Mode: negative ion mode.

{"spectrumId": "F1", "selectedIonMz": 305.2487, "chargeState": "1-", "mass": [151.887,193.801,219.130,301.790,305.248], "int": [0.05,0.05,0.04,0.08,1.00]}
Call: Tentative composition C20H33O2-. Possibly formed in the source. Elutes at 4.8 min. CE 40.

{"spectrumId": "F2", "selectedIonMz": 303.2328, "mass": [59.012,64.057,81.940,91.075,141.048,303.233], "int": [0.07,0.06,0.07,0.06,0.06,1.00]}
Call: The ion is C20H31O2-. This scan alone may not settle the call. Elutes at 4.8 min. CE 40.

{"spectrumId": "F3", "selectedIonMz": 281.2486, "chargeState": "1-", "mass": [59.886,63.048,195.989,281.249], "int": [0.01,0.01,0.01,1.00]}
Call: Tentative composition C18H33O2-. Possibly formed in the source. Elutes at 4.8 min. CE 40.

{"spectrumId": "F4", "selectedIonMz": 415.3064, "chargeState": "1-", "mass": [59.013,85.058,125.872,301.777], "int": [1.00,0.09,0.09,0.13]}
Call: Tentative composition C23H43O6-. This scan alone may not settle the call. Elutes at 4.8 min. CE 40.

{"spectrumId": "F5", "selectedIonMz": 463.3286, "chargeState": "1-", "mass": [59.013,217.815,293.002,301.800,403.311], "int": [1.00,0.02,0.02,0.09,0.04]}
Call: Tentative composition C24H47O8-. This scan alone may not settle the call. Elutes at 4.8 min. CE 40.

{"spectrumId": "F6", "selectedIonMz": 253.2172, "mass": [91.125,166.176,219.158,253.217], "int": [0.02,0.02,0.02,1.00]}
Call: Tentative composition C16H29O2-. This scan alone may not settle the call. Elutes at 4.8 min. CE 40.

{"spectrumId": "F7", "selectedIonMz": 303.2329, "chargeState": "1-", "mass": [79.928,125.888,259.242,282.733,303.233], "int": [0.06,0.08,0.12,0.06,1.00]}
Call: The ion is C20H31O2-. This scan alone may not settle the call. Elutes at 4.8 min. CE 40.

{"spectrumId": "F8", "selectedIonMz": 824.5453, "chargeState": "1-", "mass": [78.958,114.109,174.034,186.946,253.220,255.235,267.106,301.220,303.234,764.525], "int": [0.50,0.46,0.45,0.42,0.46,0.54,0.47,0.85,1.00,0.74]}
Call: The ion is C45H79NO10P-. Elutes at 4.8 min. CE 40.

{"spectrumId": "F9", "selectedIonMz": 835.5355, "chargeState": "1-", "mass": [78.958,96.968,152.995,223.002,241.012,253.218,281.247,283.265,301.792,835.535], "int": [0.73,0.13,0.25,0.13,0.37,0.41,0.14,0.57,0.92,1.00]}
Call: The ion is C46H77NO10P-. The selected precursor is its M+1 isotope peak. Elutes at 4.9 min. CE 40.

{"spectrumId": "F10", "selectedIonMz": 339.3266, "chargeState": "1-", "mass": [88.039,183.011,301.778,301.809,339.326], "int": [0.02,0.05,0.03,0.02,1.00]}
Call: Tentative composition C22H43O2-. This scan alone may not settle the call. Elutes at 4.9 min. CE 40.

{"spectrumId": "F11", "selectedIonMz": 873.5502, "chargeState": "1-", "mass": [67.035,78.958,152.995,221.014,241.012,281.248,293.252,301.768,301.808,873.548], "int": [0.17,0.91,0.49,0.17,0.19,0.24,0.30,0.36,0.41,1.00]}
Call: The ion is C46H82O13P-. This scan alone may not settle the call. Elutes at 4.9 min. CE 40.

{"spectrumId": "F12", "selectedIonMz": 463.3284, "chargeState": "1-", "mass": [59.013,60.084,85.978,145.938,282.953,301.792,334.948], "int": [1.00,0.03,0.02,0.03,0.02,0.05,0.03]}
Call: Tentative composition C24H47O8-. Elutes at 4.9 min. CE 40.

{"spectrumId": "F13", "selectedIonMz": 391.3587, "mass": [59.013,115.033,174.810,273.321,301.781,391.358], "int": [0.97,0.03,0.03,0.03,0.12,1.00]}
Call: Tentative composition C26H47O2-. The spectrum may be mixed. Elutes at 4.9 min. CE 40.

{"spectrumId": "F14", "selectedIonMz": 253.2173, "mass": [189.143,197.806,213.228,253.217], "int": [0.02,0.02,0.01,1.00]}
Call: Tentative composition C16H29O2-. This scan alone may not settle the call. Elutes at 4.9 min. CE 40.

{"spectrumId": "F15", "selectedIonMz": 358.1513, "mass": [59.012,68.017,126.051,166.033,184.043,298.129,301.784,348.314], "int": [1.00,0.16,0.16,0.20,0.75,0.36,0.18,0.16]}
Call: Tentative composition C16H24NO8-. Much of the strong signal is not assigned to this ion. Elutes at 4.9 min. CE 40.

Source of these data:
Source: Homo sapiens; Rickettsia parkeri
Instrument: Thermo Q Exactive HF hybrid Orbitrap
Time: 4 days
Material: A549 cells
Treatment: Rickettsia parkeri infection
Strain: A549
Project: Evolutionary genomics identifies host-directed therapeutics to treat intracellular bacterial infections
